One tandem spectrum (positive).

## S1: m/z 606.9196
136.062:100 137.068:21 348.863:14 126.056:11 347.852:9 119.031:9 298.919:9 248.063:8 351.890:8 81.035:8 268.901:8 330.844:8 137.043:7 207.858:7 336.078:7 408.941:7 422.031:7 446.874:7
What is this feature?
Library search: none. No confident formula. Small ions: 126.056 C6H8NO2+, 81.035 C5H5O+. RT 0.7 min.

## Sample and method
Sample origin: Mus musculus
MS platform: maXis
Material: heart tissue
Health: uninfected control
Data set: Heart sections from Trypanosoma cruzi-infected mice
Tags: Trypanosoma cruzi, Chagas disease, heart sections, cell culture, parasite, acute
